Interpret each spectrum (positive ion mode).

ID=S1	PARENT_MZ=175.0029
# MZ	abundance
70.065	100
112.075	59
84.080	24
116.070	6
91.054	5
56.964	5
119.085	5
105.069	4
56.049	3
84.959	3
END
No confident match or formula. Elutes at 1.4 min.

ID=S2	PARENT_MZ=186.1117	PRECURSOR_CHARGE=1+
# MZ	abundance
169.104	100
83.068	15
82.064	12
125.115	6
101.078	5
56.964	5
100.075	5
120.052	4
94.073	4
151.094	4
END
Composition C9H16NO3+; not identified further. This scan alone may not settle the call. Much of the strong signal is not assigned to this ion. Elutes at 1.3 min.

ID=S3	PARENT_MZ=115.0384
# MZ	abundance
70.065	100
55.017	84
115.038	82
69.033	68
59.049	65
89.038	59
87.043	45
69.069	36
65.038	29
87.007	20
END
Losses from the precursor: CO to 87.043, C2H4 to 87.007, CH2O2 to 69.033, C2H4O2 to 55.017. Low-mass fragments fit 87.043 C4H7O2+, 87.007 C3H3O3+, 69.033 C4H5O+, 65.038 C5H5+, 59.049 C3H7O+, 55.017 C3H3O+. Elutes at 1.4 min.

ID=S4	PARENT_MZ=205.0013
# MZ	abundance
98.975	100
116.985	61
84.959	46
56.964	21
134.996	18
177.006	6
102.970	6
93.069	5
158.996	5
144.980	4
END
Probably not a sample metabolite as such: calcium adduct ion, CaC5H9O6+. (p = 0.79). Elutes at 1.4 min.

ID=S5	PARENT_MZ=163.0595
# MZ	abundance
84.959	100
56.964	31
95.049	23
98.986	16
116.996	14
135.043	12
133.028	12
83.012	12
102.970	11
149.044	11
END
Best ion formula, uncertain: C6H11O5+. Much of the strong signal is not assigned to this ion. Elutes at 1.3 min.

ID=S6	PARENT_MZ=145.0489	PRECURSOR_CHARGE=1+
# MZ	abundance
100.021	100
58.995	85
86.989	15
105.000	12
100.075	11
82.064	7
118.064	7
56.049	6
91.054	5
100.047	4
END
Best ion formula, uncertain: C6H9O4+. This scan alone may not settle the call. Much of the strong signal is not assigned to this ion. Elutes at 1.4 min.

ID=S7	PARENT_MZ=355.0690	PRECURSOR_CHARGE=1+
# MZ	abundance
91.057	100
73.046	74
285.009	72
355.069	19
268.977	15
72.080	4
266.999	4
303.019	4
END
Reads as siloxane background ion. (p = 0.95). Elutes at 1.3 min.

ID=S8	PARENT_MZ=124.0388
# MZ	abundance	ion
124.038	100	C6H6NO2+ (precursor)
112.039	100
96.044	99	C5H6NO+
81.052	48
80.049	32	C5H6N+
68.049	23	C4H6N+
78.033	12	C5H4N+
96.080	12
97.047	11
79.054	9
END
C6H6NO2+; most likely C6H5NO2 as [M+H]+. No structure assigned. (p = 0.81). Elutes at 1.4 min.

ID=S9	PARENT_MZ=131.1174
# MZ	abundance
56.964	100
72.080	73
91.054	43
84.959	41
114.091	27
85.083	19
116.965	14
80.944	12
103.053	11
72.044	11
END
Composition C6H15N2O+; not identified further. Much of the strong signal is not assigned to this ion. Elutes at 1.4 min.

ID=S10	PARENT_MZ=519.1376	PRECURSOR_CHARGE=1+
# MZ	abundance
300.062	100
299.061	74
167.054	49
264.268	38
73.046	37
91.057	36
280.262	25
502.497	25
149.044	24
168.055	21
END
Reads as siloxane background ion. This scan alone may not settle the call. (p = 0.93). Elutes at 1.3 min.

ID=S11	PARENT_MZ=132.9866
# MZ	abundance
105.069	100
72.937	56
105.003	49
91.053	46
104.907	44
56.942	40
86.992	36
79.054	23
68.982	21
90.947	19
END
Unassigned. Elutes at 1.4 min.

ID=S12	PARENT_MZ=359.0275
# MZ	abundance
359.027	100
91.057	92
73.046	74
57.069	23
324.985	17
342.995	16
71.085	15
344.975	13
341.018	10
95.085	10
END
Low-mass fragments fit 95.085 C7H11+, 71.085 C5H11+, 57.069 C4H9+. Elutes at 1.4 min.

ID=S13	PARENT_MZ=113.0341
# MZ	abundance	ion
70.028	100	C3H4NO+
113.034	79	C4H5N2O2+ (precursor)
96.007	61	C4H2NO2+
56.964	8
95.023	7	C4H3N2O+
67.054	6
68.013	6	C3H2NO+
70.065	4
END
Tentatively Uracil, O=c1cc[nH]c(=O)[nH]1 (C4H4N2O2, [M+H]+). (p = 0.61). Elutes at 1.3 min.
Ranked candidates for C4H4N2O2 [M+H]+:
Uracil, O=c1cc[nH]c(=O)[nH]1, p=0.61
other, p=0.39

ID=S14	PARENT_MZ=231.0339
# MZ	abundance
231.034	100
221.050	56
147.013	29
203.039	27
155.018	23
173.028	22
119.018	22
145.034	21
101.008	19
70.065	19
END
Losses from the precursor: CO to 203.039, C3H2O3 to 145.034. Elutes at 1.4 min.

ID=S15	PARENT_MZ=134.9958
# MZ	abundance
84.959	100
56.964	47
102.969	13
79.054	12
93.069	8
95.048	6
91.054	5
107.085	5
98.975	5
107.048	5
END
Probably not a sample metabolite as such: calcium adduct ion, CaC2H7O4+. (p = 0.78). Elutes at 1.4 min.

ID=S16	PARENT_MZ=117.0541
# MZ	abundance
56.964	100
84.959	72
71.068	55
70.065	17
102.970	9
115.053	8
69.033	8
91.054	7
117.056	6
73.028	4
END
Low-mass fragments fit 69.033 C4H5O+. Elutes at 1.4 min.

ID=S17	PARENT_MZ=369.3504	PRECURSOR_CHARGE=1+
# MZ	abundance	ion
91.056	100
285.008	83
73.046	75
147.116	51	C11H15+
95.085	47	C7H11+
109.100	45	C8H13+
81.069	45	C6H9+
148.119	38
161.131	36	C12H17+
135.116	32	C10H15+
END
Composition C27H45+; not identified further. Likely class: Steroids and steroid derivatives. This scan alone may not settle the call. (p = 0.98). Elutes at 1.4 min.
Ranked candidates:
Cholestan-3-One, CC(C)CCCC(C)C1CCC2C3CCC4CC(=O)CCC4(C)C3CCC12C as [M+H-H2O]+, p=0.16
5-beta-cholestan-3-beta,6-beta-diol, CC(C)CCCC(C)C1CCC2C3CC(O)C4CC(O)CCC4(C)C3CCC12C as [M+H-2H2O]+, p=0.06
5beta-cholestane-3alpha,7alpha-diol, CC(C)CCCC(C)C1CCC2C3C(O)CC4CC(O)CCC4(C)C3CCC12C as [M+H-2H2O]+, p=0.06
5alpha-Hydroxycholesterol, CC(C)CCCC(C)C1CCC2C3CCC4(O)CC(O)CCC4(C)C3CCC12C as [M+H-2H2O]+, p=0.05
CC(C)CCCC(C)C1CCC2C3CCC4CC(O)CC(O)C4(C)C3CCC12C as [M+H-2H2O]+, p=0.05
other, p=0.62

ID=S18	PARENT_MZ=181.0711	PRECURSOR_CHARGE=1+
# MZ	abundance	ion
181.071	100	C7H9N4O2+ (precursor)
124.050	40	C5H6N3O+
84.959	33
149.023	25
167.055	23	C6H7N4O2+
163.039	15
108.055	12	C5H6N3+
67.029	11	C3H3N2+
163.061	10	C7H7N4O+
137.082	10	C6H9N4+
END
C7H9N4O2+; most likely C7H8N4O2 as [M+H]+. No structure assigned. (p = 0.74). Elutes at 1.4 min.
Ranked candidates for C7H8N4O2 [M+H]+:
Paraxanthine, Cn1c(O)nc2ncn(C)c2c1=O, p=0.22
Theophylline, Cn1c(=O)c2[nH]cnc2n(C)c1=O, p=0.15
Theobromine, Cn1cnc2c1c(=O)[nH]c(=O)n2C, p=0.05
other, p=0.58

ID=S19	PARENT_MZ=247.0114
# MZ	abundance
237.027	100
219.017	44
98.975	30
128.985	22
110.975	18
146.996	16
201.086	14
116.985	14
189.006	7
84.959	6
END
Probably not a sample metabolite as such: calcium adduct ion, CaC7H11O7+. (p = 0.86). Elutes at 1.4 min.

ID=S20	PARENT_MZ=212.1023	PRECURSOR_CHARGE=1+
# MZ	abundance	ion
109.075	100	C6H9N2+
96.067	36
212.102	23	C9H14N3O3+ (precursor)
153.065	16	C7H9N2O2+
170.092	12
126.102	9	C6H12N3+
168.112	7	C8H14N3O+
95.060	7	C5H7N2+
166.097	5	C8H12N3O+
124.999	5
END
Likely N-Acetyl-3-methylhistidine, CC(=O)NC(Cc1cncn1C)C(=O)O (C9H13N3O3, [M+H]+). (p = 0.77). Elutes at 1.4 min.
Ranked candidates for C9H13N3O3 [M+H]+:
N-Acetyl-3-methylhistidine, CC(=O)NC(Cc1cncn1C)C(=O)O, p=0.77
N-Acetyl-1-methyl-histidine, CC(=O)NC(Cc1cn(C)cn1)C(=O)O, p=0.03
other, p=0.20

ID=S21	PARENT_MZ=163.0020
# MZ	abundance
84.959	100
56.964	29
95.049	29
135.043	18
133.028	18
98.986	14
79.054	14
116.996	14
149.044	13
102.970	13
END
Probably not a sample metabolite as such: calcium adduct ion, CaC2H7N2O4+. (p = 0.62). Elutes at 1.3 min.

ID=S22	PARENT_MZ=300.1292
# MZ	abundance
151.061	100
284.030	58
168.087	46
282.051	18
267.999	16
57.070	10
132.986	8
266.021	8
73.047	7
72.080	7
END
Losses from the precursor: C5H8O4 to 168.087. Low-mass fragments fit 168.087 C6H10N5O+, 151.061 C6H7N4O+, 72.080 C4H10N+, 57.070 C4H9+. Elutes at 1.4 min.

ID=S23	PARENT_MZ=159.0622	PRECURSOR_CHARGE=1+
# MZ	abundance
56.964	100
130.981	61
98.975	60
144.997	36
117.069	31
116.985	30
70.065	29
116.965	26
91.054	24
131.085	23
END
No annotation. Elutes at 1.4 min.

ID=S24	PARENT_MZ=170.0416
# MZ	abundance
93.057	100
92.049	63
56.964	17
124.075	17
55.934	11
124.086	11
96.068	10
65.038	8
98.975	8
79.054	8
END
Composition C5H9NNaO4+; not identified further. Another ion of the same compound would help confirm this. Elutes at 1.4 min.

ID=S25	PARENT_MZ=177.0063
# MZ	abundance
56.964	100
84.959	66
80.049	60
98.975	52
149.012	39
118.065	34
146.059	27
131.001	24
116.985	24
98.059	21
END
Probably not a sample metabolite as such: calcium adduct ion, CaC4H9O5+. (p = 0.90). Elutes at 1.4 min.

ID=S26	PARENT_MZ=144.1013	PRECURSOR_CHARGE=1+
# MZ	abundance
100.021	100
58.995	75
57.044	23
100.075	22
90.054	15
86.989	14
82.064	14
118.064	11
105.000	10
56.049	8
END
Composition C7H14NO2+; not identified further. This scan alone may not settle the call. Much of the strong signal is not assigned to this ion. Elutes at 1.4 min.

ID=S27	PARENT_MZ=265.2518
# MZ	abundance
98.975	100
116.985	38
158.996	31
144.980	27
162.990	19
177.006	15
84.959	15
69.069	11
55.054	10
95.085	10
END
Composition C18H33O+; not identified further. Much of the strong signal is not assigned to this ion. Elutes at 1.4 min.

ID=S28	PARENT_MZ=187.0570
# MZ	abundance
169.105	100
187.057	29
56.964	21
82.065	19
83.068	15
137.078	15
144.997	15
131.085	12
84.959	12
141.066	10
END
Best ion formula, uncertain: C6H12NaO5+. The call may need more than this one scan. Much of the strong signal is not assigned to this ion. Elutes at 1.4 min.

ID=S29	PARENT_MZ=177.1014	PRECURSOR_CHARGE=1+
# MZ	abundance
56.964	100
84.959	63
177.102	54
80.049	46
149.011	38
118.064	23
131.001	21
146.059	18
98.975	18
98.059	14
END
Composition C10H13N2O+; not identified further. Much of the strong signal is not assigned to this ion. Elutes at 1.4 min.

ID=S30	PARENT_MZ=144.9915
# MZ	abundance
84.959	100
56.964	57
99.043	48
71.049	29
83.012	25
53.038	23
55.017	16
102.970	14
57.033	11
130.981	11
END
Low-mass fragments fit 83.012 C4H3O2+. Elutes at 1.3 min.

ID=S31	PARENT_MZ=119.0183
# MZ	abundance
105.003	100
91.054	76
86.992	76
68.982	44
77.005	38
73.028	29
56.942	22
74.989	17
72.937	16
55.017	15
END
Probably not a sample metabolite as such: magnesium adduct ion, MgC2H7O4+. (p = 0.87). Elutes at 1.4 min.

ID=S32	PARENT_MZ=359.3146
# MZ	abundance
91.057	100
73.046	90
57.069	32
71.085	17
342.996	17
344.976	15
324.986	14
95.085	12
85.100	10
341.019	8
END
Composition C21H43O4+; not identified further. Much of the strong signal is not assigned to this ion. Elutes at 1.3 min.

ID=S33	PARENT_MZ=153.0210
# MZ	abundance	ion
62.989	100	CH3OS+
107.015	54	C3H7O2S+
83.048	46
84.959	45
65.005	41	CH5OS+
89.023	38	C3H5O3+
55.054	25	C4H7+
79.053	23
71.012	17	C3H3O2+
110.034	13
END
C4H9O4S+; most likely C4H8O4S as [M+H]+. No structure assigned. (p = 0.72). Elutes at 1.3 min.
Ranked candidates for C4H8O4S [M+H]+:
2-hydroxy-3-methylsulfinylpropanoic acid, C[S+]([O-])CC(O)C(=O)O (in silico), p=0.20
other, p=0.80

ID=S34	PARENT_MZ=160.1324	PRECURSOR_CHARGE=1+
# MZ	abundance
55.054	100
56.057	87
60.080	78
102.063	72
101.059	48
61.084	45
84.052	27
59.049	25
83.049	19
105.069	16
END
Composition C8H18NO2+; not identified further. Much of the strong signal is not assigned to this ion. Elutes at 1.4 min.

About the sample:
Organism: Homo sapiens
Acquired on: Orbitrap Fusion Lumos
Preparation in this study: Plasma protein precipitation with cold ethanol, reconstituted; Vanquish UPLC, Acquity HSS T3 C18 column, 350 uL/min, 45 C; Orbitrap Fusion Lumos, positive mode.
Extract: cold ethanol protein precipitation
Method: C18 HSS T3, positive mode
Material: plasma (NIST SRM 1950)
Study: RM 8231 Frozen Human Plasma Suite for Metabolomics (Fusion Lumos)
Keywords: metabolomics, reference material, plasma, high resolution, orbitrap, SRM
